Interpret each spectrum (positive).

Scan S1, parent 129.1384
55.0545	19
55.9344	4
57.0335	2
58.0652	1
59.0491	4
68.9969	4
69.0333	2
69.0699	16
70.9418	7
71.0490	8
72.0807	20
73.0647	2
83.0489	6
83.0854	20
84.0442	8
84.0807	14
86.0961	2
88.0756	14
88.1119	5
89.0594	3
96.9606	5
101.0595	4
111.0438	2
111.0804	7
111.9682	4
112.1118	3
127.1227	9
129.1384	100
Ion C7H17N2+, likely [M+H]+ of C7H16N2; structure open. Confidence 0.83. Observed at 2.3 min.
Peaks: 55.0545: C4H7+ (C3H10N2 lost); 58.0652: C3H8N+ (C4H9N lost); 69.0699: C5H9+ (C2H8N2 lost); 72.0807: C4H10N+ (C3H7N lost); 83.0854: C6H11+ (CH6N2 lost); 84.0807: C5H10N+ (C2H7N lost); 86.0961: C5H12N+ (C2H5N lost); 88.1119: C5H14N+ (C2H3N lost); 112.1118: C7H14N+ (NH3 lost); 129.1384: C7H17N2+ (precursor)

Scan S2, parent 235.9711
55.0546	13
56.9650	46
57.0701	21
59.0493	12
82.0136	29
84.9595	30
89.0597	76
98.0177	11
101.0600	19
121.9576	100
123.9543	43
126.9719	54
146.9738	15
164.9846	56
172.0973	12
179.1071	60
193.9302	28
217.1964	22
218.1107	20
Reads as inorganic or metal-containing ion. Confidence 0.80. Observed at 2.3 min.

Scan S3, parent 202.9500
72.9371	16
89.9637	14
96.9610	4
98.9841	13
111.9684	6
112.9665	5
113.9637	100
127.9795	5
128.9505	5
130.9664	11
Reads as inorganic or metal-containing ion. Confidence 0.80. Observed at 2.4 min.

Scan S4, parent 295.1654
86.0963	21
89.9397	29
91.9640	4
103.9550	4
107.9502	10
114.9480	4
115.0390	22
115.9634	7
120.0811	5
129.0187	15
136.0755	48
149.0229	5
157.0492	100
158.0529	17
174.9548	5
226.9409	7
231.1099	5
Best ion formula, uncertain: C15H23N2O4+. Confidence 0.57. Observed at 2.3 min.
Possible structures for C15H22N2O4 [M+H]+ (probability): H-Tyr-Ile-OH, CCC(C)C(NC(=O)C(N)Cc1ccc(O)cc1)C(=O)O (10%); H-Tyr-Leu-OH, CC(C)CC(NC(=O)C(N)Cc1ccc(O)cc1)C(=O)O (9%); not listed (81%)
Peaks: 86.0963: C5H12N+; 115.0390: C5H7O3+; 120.0811: C8H10N+; 129.0187: C5H5O4+; 136.0755: C8H10NO+; 149.0229: C8H5O3+; 157.0492: C7H9O4+; 231.1099: C13H15N2O2+ (C2H8O2 lost)

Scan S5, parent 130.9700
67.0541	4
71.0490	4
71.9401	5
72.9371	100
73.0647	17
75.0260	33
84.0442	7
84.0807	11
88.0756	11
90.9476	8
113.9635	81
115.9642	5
No formula scored well. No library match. Observed at 2.3 min.

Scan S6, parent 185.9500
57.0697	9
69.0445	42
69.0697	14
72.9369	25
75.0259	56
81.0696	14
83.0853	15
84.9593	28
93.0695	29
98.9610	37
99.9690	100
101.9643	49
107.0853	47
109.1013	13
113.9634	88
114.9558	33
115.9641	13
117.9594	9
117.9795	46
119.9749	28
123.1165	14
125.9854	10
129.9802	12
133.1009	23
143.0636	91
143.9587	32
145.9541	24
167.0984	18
Reads as inorganic or metal-containing ion. Confidence 0.80. Observed at 2.4 min.

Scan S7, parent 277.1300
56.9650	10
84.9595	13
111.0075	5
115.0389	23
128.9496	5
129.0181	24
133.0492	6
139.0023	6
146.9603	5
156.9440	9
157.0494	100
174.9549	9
Likely Triethyl citrate, CCOC(=O)CC(O)(CC(=O)OCC)C(=O)OCC (C12H20O7, [M+H]+). Class: Carboxylic acids and derivatives. Confidence 0.90. Observed at 2.2 min.
Possible structures for C12H20O7 [M+H]+ (probability): Triethyl citrate, CCOC(=O)CC(O)(CC(=O)OCC)C(=O)OCC (90%); not listed (10%)
Peaks: 111.0075: C5H3O3+; 115.0389: C5H7O3+; 129.0181: C5H5O4+; 133.0492: C5H9O4+; 157.0494: C7H9O4+

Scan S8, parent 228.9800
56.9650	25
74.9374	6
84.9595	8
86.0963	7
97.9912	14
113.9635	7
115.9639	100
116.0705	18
Reads as inorganic or metal-containing ion. Confidence 0.80. Observed at 2.1 min.

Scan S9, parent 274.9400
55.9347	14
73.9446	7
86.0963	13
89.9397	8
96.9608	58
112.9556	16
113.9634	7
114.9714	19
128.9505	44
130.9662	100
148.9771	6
Reads as inorganic or metal-containing ion. Confidence 0.80. Observed at 2.2 min.

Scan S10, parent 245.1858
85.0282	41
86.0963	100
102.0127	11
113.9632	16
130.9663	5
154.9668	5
By mass alone: 86.0963 C5H12N+. Candidate ion formulas, none certain: C12H25N2O3+, score 0.20. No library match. Observed at 2.4 min.

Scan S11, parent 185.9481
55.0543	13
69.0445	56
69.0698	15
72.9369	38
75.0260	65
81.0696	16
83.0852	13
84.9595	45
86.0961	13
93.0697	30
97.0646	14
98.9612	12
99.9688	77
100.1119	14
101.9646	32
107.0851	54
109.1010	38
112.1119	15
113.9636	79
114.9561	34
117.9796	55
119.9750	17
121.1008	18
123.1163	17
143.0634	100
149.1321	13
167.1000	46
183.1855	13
Reads as inorganic or metal-containing ion. Confidence 0.80. Observed at 2.2 min.

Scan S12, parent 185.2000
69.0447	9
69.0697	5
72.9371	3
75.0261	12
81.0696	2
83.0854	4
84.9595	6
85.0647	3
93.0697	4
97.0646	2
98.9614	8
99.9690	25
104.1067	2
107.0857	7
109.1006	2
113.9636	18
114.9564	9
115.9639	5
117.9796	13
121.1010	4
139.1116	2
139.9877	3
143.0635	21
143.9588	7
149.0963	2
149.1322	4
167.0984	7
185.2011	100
By mass alone: 83.0854 C6H11+, 69.0697 C5H9+. No formula scored well. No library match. Observed at 2.3 min.

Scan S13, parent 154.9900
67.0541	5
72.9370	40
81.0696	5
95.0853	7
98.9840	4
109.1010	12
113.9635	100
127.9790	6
Probably not a sample metabolite as such: iron adduct ion, FeC4H7N2O+. Confidence 0.96. Observed at 2.4 min.

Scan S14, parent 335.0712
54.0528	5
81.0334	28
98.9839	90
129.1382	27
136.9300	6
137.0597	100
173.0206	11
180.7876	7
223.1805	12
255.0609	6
Ion C9H20O11P+, likely [M+H]+ of C9H19O11P; structure open. Confidence 0.78. Observed at 2.1 min.
Possible structures for C9H19O11P [M+H]+ (probability): Glycerylphosphoinositol, O=P(O)(OCC(O)CO)OC1C(O)C(O)C(O)C(O)C1O (21%); O=P(O)(OC(CO)CO)OC1C(O)C(O)C(O)C(O)C1O (in silico) (4%); not listed (75%)
Peaks: 81.0334: C5H5O+; 98.9839: H4O4P+; 137.0597: C8H9O2+; 173.0206: C3H10O6P+; 255.0609: C8H16O7P+ (CH4O4 lost)

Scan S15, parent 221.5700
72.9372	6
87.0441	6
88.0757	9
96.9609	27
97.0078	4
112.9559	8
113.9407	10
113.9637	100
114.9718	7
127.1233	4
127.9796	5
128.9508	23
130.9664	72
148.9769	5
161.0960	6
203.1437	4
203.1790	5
Reads as inorganic or metal-containing ion. Confidence 0.80. Observed at 2.1 min.

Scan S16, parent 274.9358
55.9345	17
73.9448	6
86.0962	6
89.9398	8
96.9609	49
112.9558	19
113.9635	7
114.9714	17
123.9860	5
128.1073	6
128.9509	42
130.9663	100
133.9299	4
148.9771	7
Reads as inorganic or metal-containing ion. Confidence 0.80. Observed at 2.4 min.

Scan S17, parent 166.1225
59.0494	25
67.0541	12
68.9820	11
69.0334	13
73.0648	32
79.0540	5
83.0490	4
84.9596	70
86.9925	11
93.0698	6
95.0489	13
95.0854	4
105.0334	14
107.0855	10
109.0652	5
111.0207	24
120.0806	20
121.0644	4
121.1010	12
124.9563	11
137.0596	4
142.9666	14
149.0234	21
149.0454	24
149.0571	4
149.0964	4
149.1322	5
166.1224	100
Best ion formula, uncertain: C10H16NO+. Observed at 2.2 min.

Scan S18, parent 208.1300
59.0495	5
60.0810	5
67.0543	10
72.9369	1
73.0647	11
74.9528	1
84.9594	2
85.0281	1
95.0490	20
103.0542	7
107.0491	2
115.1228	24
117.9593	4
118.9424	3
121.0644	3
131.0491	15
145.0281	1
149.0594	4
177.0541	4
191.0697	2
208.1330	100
By mass alone: 115.1228 C6H15N2+, 60.0810 C3H10N+, 59.0495 C3H7O+. No formula scored well. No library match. Observed at 2.3 min.

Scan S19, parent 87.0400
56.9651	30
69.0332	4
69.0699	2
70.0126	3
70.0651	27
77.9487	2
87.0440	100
No formula scored well. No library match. Observed at 2.1 min.

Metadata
Organisms in the study include: Bacteria, Fungi
Acquired on: Q Exactive Plus
Study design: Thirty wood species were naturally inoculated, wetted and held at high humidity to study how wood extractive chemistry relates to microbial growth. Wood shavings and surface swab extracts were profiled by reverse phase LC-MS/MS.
Preparation in this study: Wood shavings (20 mg) extracted in 50/50 methanol/water overnight; swabs extracted in ethanol; dried and reconstituted in 5% acetonitrile/water with 0.1% formic acid; reverse phase LC-MS/MS on Q Exactive Plus.
Method: reverse phase LC-MS/MS, Q Exactive Plus
Extract: ethanol swab extract
Material: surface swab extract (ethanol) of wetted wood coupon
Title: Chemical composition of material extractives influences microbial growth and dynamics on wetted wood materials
